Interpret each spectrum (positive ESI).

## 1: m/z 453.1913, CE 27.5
97.065,10000 "C6H9O+";
201.091,8950 "C13H13O2+";
151.076,2881 "C9H11O2+";
435.181,2791 "C26H27O6+ (loss of H2O)";
379.154,2510 "C23H23O5+ (loss of C3H6O2)";
453.191,2271 "precursor";
256.073,1860 "C15H12O4+•";
139.039,1801 "C7H7O3+";
235.097,1790 "C13H15O4+";
203.107,1460 "C13H15O2+";
382.142,1400 "C22H22O6+•";
79.055,1379 "C6H7+";
69.071,1180 "C5H9+";
157.065,1020 "C11H9O+"
Assignment: Ion formula probably C26H29O7+. Confidence 0.86.

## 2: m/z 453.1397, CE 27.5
139.039,10000 "C7H7O3+";
123.044,5830 "C7H7O2+";
291.087,3140 "C15H15O6+";
147.044,1910 "C9H7O2+";
165.055,1660 "C9H9O3+";
85.029,1130 "C4H5O2+";
163.039,850 "C9H7O3+";
160.076,780;
58.066,540;
207.066,530 "C11H11O4+";
151.039,480 "C8H7O3+";
161.060,440 "C10H9O2+";
97.029,400 "C5H5O2+"
Assignment: [M+H]+ of C21H24O11; a weak lead is Catechin 7-O-glucopyranoside, OCC1OC(Oc2cc(O)c3c(c2)OC(c2ccc(O)c(O)c2)C(O)C3)C(O)C(O)C1O or something close to it. Likely class: Flavonoids. Confidence 0.52.
Candidates for C21H24O11 [M+H]+, with the chance of each: Catechin 7-O-glucopyranoside, OCC1OC(Oc2cc(O)c3c(c2)OC(c2ccc(O)c(O)c2)C(O)C3)C(O)C(O)C1O: 0.09 | Catechin-5-O-glucoside, OCC1OC(Oc2cc(O)cc3c2CC(O)C(c2ccc(O)c(O)c2)O3)C(O)C(O)C1O: 0.05 | none of these: 0.86

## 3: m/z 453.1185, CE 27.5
191.034,10000 "C10H7O4+";
100.113,7598;
123.044,4810 "C7H7O2+";
343.082,4209 "C18H15O7+";
210.149,3130;
182.154,3059;
163.039,2949 "C9H7O3+";
301.071,2681 "C16H13O6+";
137.024,2561 "C7H5O3+";
389.812,2390;
55.055,2220 "C4H7+";
147.044,1820 "C9H7O2+";
209.165,1730;
444.339,1730
Assignment: [M+H]+ of C24H20O9; best candidate, uncertain: Cinchonain-Ib, O=C1CC(c2ccc(O)c(O)c2)c2c(cc(O)c3c2OC(c2ccc(O)c(O)c2)C(O)C3)O1. Likely class: Flavonoids. Confidence 0.60.
Candidates for C24H20O9 [M+H]+, with the chance of each: Cinchonain-Ib, O=C1CC(c2ccc(O)c(O)c2)c2c(cc(O)c3c2OC(c2ccc(O)c(O)c2)C(O)C3)O1: 0.60 | cinchonain Id, O=C1CC(c2ccc(O)c(O)c2)c2c(O)cc3c(c2O1)CC(O)C(c1ccc(O)c(O)c1)O3: 0.05 | O=C1CC(c2ccc(O)c(O)c2)c2c(cc3c(c2O)CC(O)C(c2ccc(O)c(O)c2)O3)O1: 0.04 | none of these: 0.31

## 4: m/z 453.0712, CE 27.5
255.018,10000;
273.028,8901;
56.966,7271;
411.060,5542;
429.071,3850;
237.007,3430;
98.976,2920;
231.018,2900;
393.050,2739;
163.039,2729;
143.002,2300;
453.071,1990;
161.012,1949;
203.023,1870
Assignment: Reads as calcium adduct ion (CaC18H21O11+). Confidence 0.82.

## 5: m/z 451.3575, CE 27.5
187.076,10000 "C12H11O2+";
451.358,8779 "precursor";
57.071,2000 "C4H9+";
185.096,1930 "C13H13O+";
71.086,1610 "C5H11+";
199.076,1520 "C13H11O2+";
171.080,1410 "C12H11O+";
213.091,1300 "C14H13O2+";
197.096,1110 "C14H13O+";
81.071,1030 "C6H9+";
105.034,1020 "C7H5O+";
159.081,1020 "C11H11O+";
85.102,950 "C6H13+";
131.086,880 "C10H11+"
Assignment: [M+H]+ of C31H46O2; a weak lead is Phylloquinone, CC(=CCC1=C(C)C(=O)c2ccccc2C1=O)CCCC(C)CCCC(C)CCCC(C)C or something close to it. Likely class: Prenol lipids. Confidence 0.56.
Candidates for C31H46O2 [M+H]+, with the chance of each: Phylloquinone, CC(=CCC1=C(C)C(=O)c2ccccc2C1=O)CCCC(C)CCCC(C)CCCC(C)C: 0.56 | CC(=CCC1=C(C)C(=O)c2ccccc2C1=O)CCCC(C)CCC(C)CCCCC(C)C: 0.13 | Cc1c2c(c3ccccc3c1O)OC(C)(CCCC(C)CCCC(C)CCCC(C)C)C=C2: 0.06 | none of these: 0.25

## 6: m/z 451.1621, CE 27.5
259.097,10000 "C15H15O4+";
215.070,6328 "C13H11O3+";
97.065,4199 "C6H9O+";
305.056,2390;
163.039,2310 "C9H7O3+";
189.055,1310 "C11H9O3+";
289.065,1300;
304.054,1240;
173.024,1230;
85.029,1170 "C4H5O2+";
161.024,990 "C9H5O3+";
303.050,980 "C15H11O7+";
197.060,900 "C13H9O2+";
71.050,890 "C4H7O+"
Assignment: Ion formula probably C22H27O10+. Confidence 0.82.

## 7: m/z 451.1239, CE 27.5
121.029,10000 "C7H5O2+";
163.039,2791 "C9H7O3+";
195.029,1790 "C9H7O5+";
219.029,1700 "C11H7O5+";
313.071,1370 "C17H13O6+";
297.061,1270 "C13H13O8+";
259.097,1250 "C15H15O4+";
165.018,1220 "C8H5O4+";
153.018,1000 "C7H5O4+";
283.060,950 "C16H11O5+";
191.034,920 "C10H7O4+";
205.050,890 "C11H9O4+";
215.070,890 "C13H11O3+";
261.040,840 "C13H9O6+"
Assignment: [M+H]+ of C21H22O11; best candidate, uncertain: 6C-glucosyl-2-hydroxynaringenin, O=C(CC(=O)c1c(O)cc(O)c(C2OC(CO)C(O)C(O)C2O)c1O)c1ccc(O)cc1. Confidence 0.55.
Candidates for C21H22O11 [M+H]+, with the chance of each: 6C-glucosyl-2-hydroxynaringenin, O=C(CC(=O)c1c(O)cc(O)c(C2OC(CO)C(O)C(O)C2O)c1O)c1ccc(O)cc1: 0.55 | O=C1CC(O)(c2ccc(O)cc2)Oc2c1c(O)cc(O)c2C1OC(CO)C(O)C(O)C1O: 0.05 | none of these: 0.40

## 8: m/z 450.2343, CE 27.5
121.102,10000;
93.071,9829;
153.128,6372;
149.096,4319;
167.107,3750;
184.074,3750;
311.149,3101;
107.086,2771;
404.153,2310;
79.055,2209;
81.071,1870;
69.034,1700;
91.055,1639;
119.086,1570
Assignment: By mass alone: 153.128 C10H17O+, 149.096 C10H13O+, 121.102 C9H13+, 119.086 C9H11+, 107.086 C8H11+, 93.071 C7H9+, 91.055 C7H7+, 81.071 C6H9+.

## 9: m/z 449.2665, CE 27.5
337.274,10000 "C21H37O3+";
113.000,6670 "CH6O4P+";
169.026,4231 "C4H10O5P+";
67.055,3550 "C5H7+";
81.071,3140 "C6H9+";
95.086,3059 "C7H11+";
69.071,1750 "C5H9+";
55.055,1479 "C4H7+";
109.102,1260 "C8H13+";
57.034,1230 "C3H5O+";
93.070,1000 "C7H9+";
79.055,980 "C6H7+";
83.086,760 "C6H11+";
187.037,660 "C4H12O6P+"
Assignment: [M+H]+ of C22H41O7P; a weak lead is CCCCCC=CCC=CCCCCCCCC(=O)OCC(O)COP(=O)(O)OC or something close to it. Confidence 0.52.
Candidates for C22H41O7P [M+H]+, with the chance of each: CCCCCC=CCC=CCCCCCCCC(=O)OCC(O)COP(=O)(O)OC: 0.52 | CCCCCC=CCC=CCCCCCCCC(=O)OC(CO)COP(=O)(O)OC (in silico): 0.04 | none of these: 0.44

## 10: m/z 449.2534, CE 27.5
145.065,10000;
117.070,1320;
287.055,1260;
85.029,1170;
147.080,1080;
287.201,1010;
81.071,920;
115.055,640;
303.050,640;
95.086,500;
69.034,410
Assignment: Losses from the precursor: C6H10O5 to 287.201. Candidate ion formulas, none certain: C25H37O7+, score 0.60. Top candidate: [M+H]+ of C25H36O7. If C25H37O7+: fragment formulas: 287.201 C19H27O2+, 147.080 C10H11O+, 145.065 C10H9O+, 117.070 C9H9+, 115.055 C9H7+, 95.086 C7H11+, 85.029 C4H5O2+, 81.071 C6H9+, 69.034 C4H5O+.

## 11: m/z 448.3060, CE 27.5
448.306,10000 "precursor";
219.065,7129 "C12H11O4+";
256.264,4131 "C16H34NO+";
175.039,3989 "C10H7O3+";
88.076,2159 "C4H10NO+";
147.044,1980 "C9H7O2+";
70.066,1560 "C4H8N+";
102.092,1500 "C5H12NO+";
180.042,890 "C9H8O4+•";
57.071,650 "C4H9+";
132.021,640;
136.015,420
Assignment: Ion formula probably C26H42NO5+. Confidence 0.51.

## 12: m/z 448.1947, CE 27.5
448.194,10000 "precursor";
259.119,6758;
302.125,2871 "C14H16N5O3+";
132.045,1790 "C8H6NO+";
120.045,1240 "C7H6NO+";
107.050,1180 "C7H7O+";
202.098,1140 "C11H12N3O+";
406.173,1140 "C18H24N5O6+ (loss of CH2N2)";
230.093,870 "C12H12N3O2+";
151.062,730 "C6H7N4O+";
134.060,720 "C8H8NO+";
126.067,660 "C5H8N3O+";
301.141,640;
284.114,520
Assignment: [M+H]+ of C19H25N7O6; a weak lead is NC1=NC2NCC(CNc3ccc(C(=O)NC(CCC(=O)O)C(=O)O)cc3)NC2C(=O)N1 or something close to it. Likely class: Carboxylic acids and derivatives. Confidence 0.51.
Candidates for C19H25N7O6 [M+H]+, with the chance of each: NC1=NC2NCC(CNc3ccc(C(=O)NC(CCC(=O)O)C(=O)O)cc3)NC2C(=O)N1: 0.37 | none of these: 0.63

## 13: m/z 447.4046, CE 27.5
89.060,10000;
133.086,3669;
57.071,3201 "C4H9+";
195.123,2949 "C8H19O5+";
71.086,2781 "C5H11+";
85.102,1630 "C6H13+";
447.405,910 "precursor";
177.112,820;
107.071,700 "C4H11O3+";
151.097,550 "C6H15O4+";
97.102,470 "C7H13+";
69.071,400 "C5H9+"
Assignment: [M+H]+ of C26H54O5; a weak lead is 2-[2-[2-(2-octadecoxyethoxy)ethoxy]ethoxy]ethanol, CCCCCCCCCCCCCCCCCCOCCOCCOCCOCCO or something close to it. Likely class: Organooxygen compounds. Confidence 0.53.
Candidates for C26H54O5 [M+H]+, with the chance of each: 2-[2-[2-(2-octadecoxyethoxy)ethoxy]ethoxy]ethanol, CCCCCCCCCCCCCCCCCCOCCOCCOCCOCCO: 0.53 | none of these: 0.47

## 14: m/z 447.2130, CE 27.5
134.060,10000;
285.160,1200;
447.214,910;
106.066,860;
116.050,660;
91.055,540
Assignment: Losses from the precursor: C6H10O5 to 285.160. Candidate ion formulas, none certain: C23H31N2O7+, score 0.79. Top candidate: [M+H]+ of C23H30N2O7. If C23H31N2O7+: fragment formulas: 285.160 C17H21N2O2+, 134.060 C8H8NO+, 116.050 C8H6N+, 106.066 C7H8N+, 91.055 C7H7+.

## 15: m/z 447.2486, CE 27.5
447.249,10000 "precursor";
271.060,1980;
134.982,1570 "CH5NaO4P+";
313.274,1180 "C19H37O3+";
57.071,640 "C4H9+";
71.086,550 "C5H11+";
85.102,350 "C6H13+";
209.019,270 "C4H11NaO6P+";
95.086,230 "C7H11+";
57.034,200 "C3H5O+";
69.071,190 "C5H9+";
81.071,190 "C6H9+";
429.238,190 "C20H39NaO6P+ (loss of H2O)";
353.265,170
Assignment: Likely formula C20H41O7P ([M+Na]+, ion C20H41NaO7P+). Likely class: Glycerophospholipids. Confidence 0.91.
Candidates for C20H41O7P [M+Na]+, with the chance of each: CCCCCCCCCCCCCCCC(=O)OCC(O)COP(=O)(O)OC: 0.51 | CCCCCCCCCCCCCCCC(=O)OC(CO)COP(=O)(O)OC (in silico): 0.05 | none of these: 0.44

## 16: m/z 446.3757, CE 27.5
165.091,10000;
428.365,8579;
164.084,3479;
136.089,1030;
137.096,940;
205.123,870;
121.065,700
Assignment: Losses from the precursor: H2O to 428.365. Candidate ion formulas, none certain: C27H48N3O2+, score 0.56. Top candidate: [M+H]+ of C27H47N3O2. If C27H48N3O2+: main product ions: 428.365 C27H46N3O+, 205.123 C13H17O2+, 165.091 C10H13O2+, 137.096 C9H13O+, 121.065 C8H9O+.

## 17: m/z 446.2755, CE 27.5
284.222,10000 "C16H30NO3+";
248.201,9922 "C16H26NO+";
266.212,9092 "C16H28NO2+";
81.071,4890 "C6H9+";
67.055,3789 "C5H7+";
93.071,3279 "C7H9+";
72.082,3140 "C4H10N+";
107.086,2710 "C8H11+";
79.055,2500 "C6H7+";
149.133,1689 "C11H17+";
109.102,1350 "C8H13+";
95.086,1270 "C7H11+";
121.101,1240 "C9H13+";
303.050,1040
Assignment: Likely formula C22H39NO8 ([M+H]+, ion C22H40NO8+). Likely class: Fatty Acyls. Confidence 0.82.

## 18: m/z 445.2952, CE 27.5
237.112,10000 "C13H17O4+";
165.055,8799 "C9H9O3+";
219.102,6919 "C13H15O3+";
221.117,4929 "C13H17O3+";
287.165,4790 "C18H23O3+";
359.222,3250 "C22H31O4+ (loss of C5H10O)";
69.071,2330 "C5H9+";
305.175,1320 "C18H25O4+";
177.091,1300 "C11H13O2+";
123.117,1080 "C9H15+";
57.071,870 "C4H9+";
135.117,820 "C10H15+";
191.107,710 "C12H15O2+";
107.086,540 "C8H11+"
Assignment: [M+H]+ of C27H40O5; a weak lead is C=C(C)C1CCC(C)(O)C1CC1=C(O)C(C)(CC=C(C)C)C(=O)C(C(=O)C(C)CC)=C1O or something close to it. Confidence 0.51.
Candidates for C27H40O5 [M+H]+, with the chance of each: C=C(C)C1CCC(C)(O)C1CC1=C(O)C(C)(CC=C(C)C)C(=O)C(C(=O)C(C)CC)=C1O: 0.20 | CCC(C)C(=O)C1=C(O)C2=C(OC(C)(C)C3CCC(C)(O)C3C2)C(C)(CC=C(C)C)C1=O: 0.10 | CCC(C)C(=O)C1=C(O)C(C)=C2OC(C(C)(O)CCC=C(C)C)CC2(CC=C(C)C)C1=O: 0.04 | C=C(C)C1CCC(C)(O)C1CC1=C(O)C(C)(CC=C(C)C)C(=O)C(C(=O)CC(C)C)=C1O: 0.04 | none of these: 0.62

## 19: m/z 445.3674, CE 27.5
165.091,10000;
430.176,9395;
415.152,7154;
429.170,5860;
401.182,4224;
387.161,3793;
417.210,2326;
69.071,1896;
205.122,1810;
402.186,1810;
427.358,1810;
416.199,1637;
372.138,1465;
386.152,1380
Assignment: Ion formula probably C29H49O3+.

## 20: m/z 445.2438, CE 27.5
127.039,10000 "C6H7O3+";
109.102,5811 "C8H13+";
123.117,5801 "C9H15+";
85.029,4780 "C4H5O2+";
95.086,4460 "C7H11+";
81.071,4180 "C6H9+";
81.034,3950 "C5H5O+";
69.034,3879 "C4H5O+";
109.029,3601 "C6H5O2+";
179.180,3411 "C13H23+";
231.050,2571 "C9H11O7+";
67.055,1790 "C5H7+";
87.008,1639 "C3H3O3+";
97.029,1550 "C5H5O2+"
Assignment: Likely formula C22H36O9 ([M+H]+, ion C22H37O9+). Confidence 0.75.

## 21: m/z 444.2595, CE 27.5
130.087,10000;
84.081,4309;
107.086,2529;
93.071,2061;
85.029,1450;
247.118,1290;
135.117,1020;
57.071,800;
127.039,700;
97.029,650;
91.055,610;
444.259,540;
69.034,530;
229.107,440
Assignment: Candidate ion formulas, none certain: C22H38NO8+, score 0.82. If C22H38NO8+: main product ions: 247.118 C11H19O6+, 229.107 C11H17O5+, 135.117 C10H15+, 127.039 C6H7O3+, 107.086 C8H11+, 97.029 C5H5O2+, 93.071 C7H9+, 91.055 C7H7+, 85.029 C4H5O2+, 69.034 C4H5O+, 57.071 C4H9+.

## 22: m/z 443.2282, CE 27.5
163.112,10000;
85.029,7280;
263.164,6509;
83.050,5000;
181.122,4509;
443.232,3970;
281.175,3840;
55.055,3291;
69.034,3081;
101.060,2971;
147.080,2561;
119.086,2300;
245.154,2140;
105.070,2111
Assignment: Losses from the precursor: C6H10O5 to 281.175, C6H12O6 to 263.164. By mass alone: 163.112 C11H15O+, 147.080 C10H11O+, 119.086 C9H11+, 105.070 C8H9+, 101.060 C5H9O2+, 85.029 C4H5O2+, 83.050 C5H7O+.

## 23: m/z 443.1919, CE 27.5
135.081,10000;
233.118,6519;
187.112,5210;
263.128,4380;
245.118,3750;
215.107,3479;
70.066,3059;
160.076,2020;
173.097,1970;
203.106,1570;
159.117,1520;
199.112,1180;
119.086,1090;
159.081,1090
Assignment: Losses from the precursor: C6H12O6 to 263.128, C12H20O10 to 119.086. By mass alone: 159.117 C12H15+, 135.081 C9H11O+, 119.086 C9H11+.

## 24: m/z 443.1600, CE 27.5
122.072,10000 "C6H8N3+";
443.160,9609 "precursor";
123.079,9321 "C6H9N3+•";
281.107,5581 "C12H17N4O2S+";
81.045,2111 "C4H5N2+";
82.053,890;
160.076,520 "C10H10NO+"
Assignment: Ion formula probably C18H27N4O7S+. Confidence 0.67.
Candidates for C18H26N4O7S [M+H]+, with the chance of each: Cc1ncc(Cn2c(C)c(CCOC3OC(CO)C(O)C(O)C3O)sc2=O)c(N)n1 (in silico): 0.17 | none of these: 0.83

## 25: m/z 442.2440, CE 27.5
280.191,10000 "C16H26NO3+";
79.055,5020 "C6H7+";
107.086,4121 "C8H11+";
147.117,3059 "C11H15+";
105.070,3049 "C8H9+";
70.066,2991;
262.181,2859 "C16H24NO2+";
91.055,2571 "C7H7+";
88.076,1910;
81.071,1310 "C6H9+";
67.055,1170 "C5H7+";
133.102,1160 "C10H13+";
119.086,1040 "C9H11+";
165.091,1030 "C10H13O2+"
Assignment: Ion formula probably C22H36NO8+. Confidence 0.64.

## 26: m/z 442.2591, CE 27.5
306.134,10000 "C16H20NO5+";
191.070,3459 "C11H11O3+";
116.071,1100 "C5H10NO2+";
161.060,970 "C10H9O2+";
70.066,750 "C4H8N+";
131.049,680 "C9H7O+";
167.071,630 "C9H11O3+";
176.047,530;
133.065,490 "C9H9O+";
105.070,410 "C8H9+";
290.102,410 "C15H16NO5+"
Assignment: Likely formula C26H35NO5 ([M+H]+, ion C26H36NO5+). Confidence 0.79.

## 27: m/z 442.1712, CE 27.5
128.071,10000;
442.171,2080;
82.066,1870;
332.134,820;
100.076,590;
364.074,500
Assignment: By mass alone: 128.071 C6H10NO2+, 100.076 C5H10NO+, 82.066 C5H8N+.

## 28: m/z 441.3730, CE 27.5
81.071,10000 "C6H9+";
69.071,6660 "C5H9+";
95.086,6260 "C7H11+";
441.375,4299 "precursor";
109.102,3760 "C8H13+";
423.363,2810 "C30H47O+ (loss of H2O)";
67.055,2791 "C5H7+";
107.086,2590 "C8H11+";
123.117,2330 "C9H15+";
121.101,2271 "C9H13+";
93.071,2070 "C7H9+";
105.070,1680 "C8H9+";
145.101,1670 "C11H13+";
119.086,1630 "C9H11+"
Assignment: Likely formula C30H48O2 ([M+H]+, ion C30H49O2+). Likely class: Prenol lipids. Confidence 0.81.
Candidates for C30H48O2 [M+H]+, with the chance of each: allobetulone, CC1(C)CCC23CCC4(C)C(CCC5C6(C)CCC(=O)C(C)(C)C6CCC54C)C2C1OC3: 0.08 | Canophyllal, CC1C(=O)CCC2C1(C)CCC1C2(C)CCC2(C)C3CC(C)(C)CCC3(C=O)CCC12C: 0.06 | none of these: 0.86

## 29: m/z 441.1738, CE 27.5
441.174,10000 "precursor";
397.184,3511 "C18H30NaO8+ (loss of CO2)";
165.091,1210 "C10H13O2+";
355.173,560 "C16H28NaO7+ (loss of C3H2O3)";
84.081,320;
123.044,270 "C7H7O2+";
130.087,270;
93.071,230 "C7H9+";
72.082,170;
137.096,170 "C9H13O+";
205.123,170 "C13H17O2+";
79.055,160 "C6H7+";
95.086,150 "C7H11+";
109.102,150 "C8H13+"
Assignment: Ion formula probably C19H30NaO10+. The call may need more than this one scan. Confidence 0.59.

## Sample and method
Organism listed for the study: Zanthoxylum armatum
Mass spectrometer: Q Exactive
Data set: Reference metabolome of Zanthoxylum armatum, several tissues, redundant spectra removed
